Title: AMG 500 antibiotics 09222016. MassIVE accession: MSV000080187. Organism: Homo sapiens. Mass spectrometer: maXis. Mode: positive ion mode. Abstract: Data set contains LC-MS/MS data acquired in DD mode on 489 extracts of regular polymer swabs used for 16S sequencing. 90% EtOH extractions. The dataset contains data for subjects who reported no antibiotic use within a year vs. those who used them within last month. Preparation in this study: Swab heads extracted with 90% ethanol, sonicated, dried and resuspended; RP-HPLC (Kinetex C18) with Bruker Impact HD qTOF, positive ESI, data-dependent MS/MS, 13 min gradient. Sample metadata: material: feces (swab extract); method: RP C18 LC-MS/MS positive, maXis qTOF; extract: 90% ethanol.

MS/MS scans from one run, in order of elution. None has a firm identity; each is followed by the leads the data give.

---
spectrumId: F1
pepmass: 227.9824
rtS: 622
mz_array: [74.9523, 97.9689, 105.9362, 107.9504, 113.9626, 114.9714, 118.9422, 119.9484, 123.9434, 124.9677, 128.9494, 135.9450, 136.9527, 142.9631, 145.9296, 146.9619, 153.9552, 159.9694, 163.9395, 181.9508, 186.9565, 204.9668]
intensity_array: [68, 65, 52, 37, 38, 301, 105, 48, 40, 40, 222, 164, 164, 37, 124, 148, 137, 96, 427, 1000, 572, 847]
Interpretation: Reads as inorganic or metal-containing ion.

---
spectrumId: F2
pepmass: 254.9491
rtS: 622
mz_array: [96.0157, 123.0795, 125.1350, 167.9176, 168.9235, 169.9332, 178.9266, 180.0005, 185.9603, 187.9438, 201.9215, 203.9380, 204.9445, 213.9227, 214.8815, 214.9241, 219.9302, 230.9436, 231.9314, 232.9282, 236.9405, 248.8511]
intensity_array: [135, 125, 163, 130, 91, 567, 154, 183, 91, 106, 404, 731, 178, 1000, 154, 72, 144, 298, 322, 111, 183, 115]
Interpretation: Reads as inorganic or metal-containing ion.

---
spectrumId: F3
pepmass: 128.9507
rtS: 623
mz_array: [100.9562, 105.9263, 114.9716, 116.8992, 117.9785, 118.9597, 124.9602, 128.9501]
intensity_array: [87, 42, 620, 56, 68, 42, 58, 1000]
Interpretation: Reads as inorganic or metal-containing ion.

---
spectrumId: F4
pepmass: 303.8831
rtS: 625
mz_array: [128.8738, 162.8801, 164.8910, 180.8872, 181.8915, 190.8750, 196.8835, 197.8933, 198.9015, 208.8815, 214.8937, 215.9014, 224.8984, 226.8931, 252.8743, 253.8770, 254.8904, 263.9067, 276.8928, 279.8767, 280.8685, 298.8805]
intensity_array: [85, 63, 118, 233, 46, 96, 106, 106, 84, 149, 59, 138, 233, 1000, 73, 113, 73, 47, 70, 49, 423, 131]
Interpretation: Reads as inorganic or metal-containing ion.

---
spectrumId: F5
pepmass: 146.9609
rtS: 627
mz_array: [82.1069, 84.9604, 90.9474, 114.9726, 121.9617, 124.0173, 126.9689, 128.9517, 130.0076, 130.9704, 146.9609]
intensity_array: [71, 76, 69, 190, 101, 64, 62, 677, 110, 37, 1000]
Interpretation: Reads as inorganic or metal-containing ion.

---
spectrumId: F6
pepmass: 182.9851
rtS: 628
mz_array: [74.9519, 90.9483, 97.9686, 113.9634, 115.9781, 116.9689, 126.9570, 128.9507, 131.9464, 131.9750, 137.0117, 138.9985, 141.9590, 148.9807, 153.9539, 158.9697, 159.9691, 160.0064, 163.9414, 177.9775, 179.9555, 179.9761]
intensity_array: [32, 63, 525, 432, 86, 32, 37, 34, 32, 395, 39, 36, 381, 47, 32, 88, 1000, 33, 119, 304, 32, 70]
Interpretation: Reads as inorganic or metal-containing ion.

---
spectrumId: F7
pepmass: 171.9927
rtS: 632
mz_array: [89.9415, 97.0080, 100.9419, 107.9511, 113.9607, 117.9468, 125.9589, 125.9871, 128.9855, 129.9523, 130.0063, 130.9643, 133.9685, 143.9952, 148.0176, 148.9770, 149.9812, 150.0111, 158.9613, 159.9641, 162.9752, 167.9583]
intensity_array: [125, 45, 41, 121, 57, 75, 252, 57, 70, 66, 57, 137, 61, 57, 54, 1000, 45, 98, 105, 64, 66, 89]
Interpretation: Reads as inorganic or metal-containing ion.

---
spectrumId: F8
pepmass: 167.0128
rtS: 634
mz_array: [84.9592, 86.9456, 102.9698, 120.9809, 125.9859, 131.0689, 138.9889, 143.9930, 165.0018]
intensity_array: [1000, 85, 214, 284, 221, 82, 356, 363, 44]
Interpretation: Reads as inorganic or metal-containing ion.
